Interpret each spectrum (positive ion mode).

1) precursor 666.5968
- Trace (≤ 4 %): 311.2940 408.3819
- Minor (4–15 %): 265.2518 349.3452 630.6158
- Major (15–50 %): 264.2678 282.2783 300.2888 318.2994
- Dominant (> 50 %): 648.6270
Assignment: Tentative composition C41H80NO5+. Elutes at 62.4 min.

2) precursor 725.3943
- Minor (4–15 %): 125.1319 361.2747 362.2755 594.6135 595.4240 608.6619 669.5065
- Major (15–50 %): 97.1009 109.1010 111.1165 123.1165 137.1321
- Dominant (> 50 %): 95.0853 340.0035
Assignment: Small ions: 137.1321 C10H17+, 125.1319 C9H17+, 123.1165 C9H15+, 111.1165 C8H15+, 109.1010 C8H13+, 97.1009 C7H13+, 95.0853 C7H11+. Elutes at 62.5 min.

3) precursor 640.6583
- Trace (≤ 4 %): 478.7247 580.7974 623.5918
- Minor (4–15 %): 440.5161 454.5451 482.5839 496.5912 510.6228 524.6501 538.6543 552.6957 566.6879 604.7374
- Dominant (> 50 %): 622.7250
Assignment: Reads as inorganic or metal-containing ion. (p = 0.65). Elutes at 62.6 min.

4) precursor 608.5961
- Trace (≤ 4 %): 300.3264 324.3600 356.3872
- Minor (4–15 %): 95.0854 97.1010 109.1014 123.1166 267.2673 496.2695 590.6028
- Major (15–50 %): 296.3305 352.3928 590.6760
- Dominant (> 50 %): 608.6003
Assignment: Probably Cer 39:1;O2, C39H77NO3, as [M+H]+. (p = 0.76). Elutes at 62.6 min.
Peaks: 608.6003 precursor; 356.3872 C23H50NO+; 352.3928 C24H50N+; 324.3600 C22H46N+; 300.3264 C19H42NO+; 296.3305 C20H42N+; 267.2673 C18H35O+; 123.1166 C9H15+; 109.1014 C8H13+; 97.1010 C7H13+; 95.0854 C7H11+

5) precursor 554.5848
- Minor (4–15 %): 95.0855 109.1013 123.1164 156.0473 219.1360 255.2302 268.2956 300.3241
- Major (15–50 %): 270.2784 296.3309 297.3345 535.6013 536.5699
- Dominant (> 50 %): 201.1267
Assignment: Small ions: 123.1164 C9H15+, 109.1013 C8H13+, 95.0855 C7H11+. Elutes at 62.7 min.

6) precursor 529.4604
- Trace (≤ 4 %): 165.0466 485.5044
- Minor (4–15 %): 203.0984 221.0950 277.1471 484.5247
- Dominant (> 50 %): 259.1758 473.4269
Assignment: Composition C35H61O3+; not identified further. A better scan would help confirm this. Much of the strong signal is not assigned to this ion. Elutes at 62.7 min.

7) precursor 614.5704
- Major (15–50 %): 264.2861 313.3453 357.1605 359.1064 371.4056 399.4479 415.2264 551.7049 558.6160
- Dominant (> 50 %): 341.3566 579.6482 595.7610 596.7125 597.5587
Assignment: Tentative composition C37H76NO5+. Much of the strong signal is not assigned to this ion. Elutes at 62.8 min.

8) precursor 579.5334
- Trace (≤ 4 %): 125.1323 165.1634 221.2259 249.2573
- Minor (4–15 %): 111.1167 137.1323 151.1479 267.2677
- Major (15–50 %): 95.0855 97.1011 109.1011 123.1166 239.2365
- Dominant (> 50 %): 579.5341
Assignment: Tentative composition C37H71O4+. Elutes at 62.8 min.
Peaks: 579.5341 precursor; 267.2677 C18H35O+; 249.2573 C18H33+; 239.2365 C16H31O+; 221.2259 C16H29+; 165.1634 C12H21+; 151.1479 C11H19+; 137.1323 C10H17+; 125.1323 C9H17+; 123.1166 C9H15+; 111.1167 C8H15+; 109.1011 C8H13+; 97.1011 C7H13+; 95.0855 C7H11+

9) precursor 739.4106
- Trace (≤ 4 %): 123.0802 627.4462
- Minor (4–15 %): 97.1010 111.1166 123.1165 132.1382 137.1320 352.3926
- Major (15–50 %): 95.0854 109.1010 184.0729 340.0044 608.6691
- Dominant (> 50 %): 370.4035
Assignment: Small ions: 132.1382 C7H18NO+, 123.1165 C9H15+, 111.1166 C8H15+, 109.1010 C8H13+, 97.1010 C7H13+, 95.0854 C7H11+. Elutes at 62.8 min.

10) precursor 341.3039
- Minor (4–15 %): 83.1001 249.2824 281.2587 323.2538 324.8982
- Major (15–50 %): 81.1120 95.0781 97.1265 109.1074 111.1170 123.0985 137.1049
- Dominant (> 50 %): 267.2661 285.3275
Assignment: Tentative composition C21H41O3+. Much of the strong signal is not assigned to this ion. Elutes at 62.9 min.

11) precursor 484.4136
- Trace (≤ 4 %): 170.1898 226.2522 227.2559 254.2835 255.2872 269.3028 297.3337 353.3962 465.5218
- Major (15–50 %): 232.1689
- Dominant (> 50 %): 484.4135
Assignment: Ranked ion formulas (unconfirmed): C32H54NO2+ (57% of fragment height). The first would be C32H53NO2 as [M+H]+. If C32H54NO2+: peaks explained: 232.1689 C15H22NO+, 170.1898 C11H24N+. Elutes at 62.9 min.

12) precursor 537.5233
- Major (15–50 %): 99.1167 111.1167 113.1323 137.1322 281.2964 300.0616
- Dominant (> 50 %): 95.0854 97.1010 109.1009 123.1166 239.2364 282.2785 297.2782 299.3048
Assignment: Small ions: 137.1322 C10H17+, 123.1166 C9H15+, 113.1323 C8H17+, 111.1167 C8H15+, 109.1009 C8H13+, 99.1167 C7H15+, 97.1010 C7H13+, 95.0854 C7H11+. Elutes at 63.0 min.

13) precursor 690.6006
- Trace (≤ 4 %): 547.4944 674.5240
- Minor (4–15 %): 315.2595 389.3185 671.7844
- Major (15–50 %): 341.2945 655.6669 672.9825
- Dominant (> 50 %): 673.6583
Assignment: Tentative composition C43H80NO5+. Much of the strong signal is not assigned to this ion. Elutes at 63.0 min.

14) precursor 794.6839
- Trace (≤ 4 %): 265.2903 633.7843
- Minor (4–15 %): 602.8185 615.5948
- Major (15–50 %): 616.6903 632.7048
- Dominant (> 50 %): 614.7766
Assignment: Composition C48H92NO7+; not identified further. A better scan would help confirm this. Much of the strong signal is not assigned to this ion. Elutes at 63.0 min.

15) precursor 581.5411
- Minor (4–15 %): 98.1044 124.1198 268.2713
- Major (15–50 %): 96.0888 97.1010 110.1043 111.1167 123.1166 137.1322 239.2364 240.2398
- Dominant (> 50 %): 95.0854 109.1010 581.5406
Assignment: Ranked ion formulas (unconfirmed): C39H69N2O+ (63% of fragment height). Small ions: 137.1322 C10H17+, 123.1166 C9H15+, 111.1167 C8H15+, 109.1010 C8H13+, 97.1010 C7H13+, 95.0854 C7H11+. Elutes at 63.1 min.

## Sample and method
Sample origin: Homo sapiens
Acquired on: LTQ Orbitrap Velos
Study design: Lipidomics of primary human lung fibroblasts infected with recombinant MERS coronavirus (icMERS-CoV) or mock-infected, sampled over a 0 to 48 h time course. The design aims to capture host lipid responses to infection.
Time: 24 h
Material: primary lung fibroblasts
Treatment: mock infection (control)
Method: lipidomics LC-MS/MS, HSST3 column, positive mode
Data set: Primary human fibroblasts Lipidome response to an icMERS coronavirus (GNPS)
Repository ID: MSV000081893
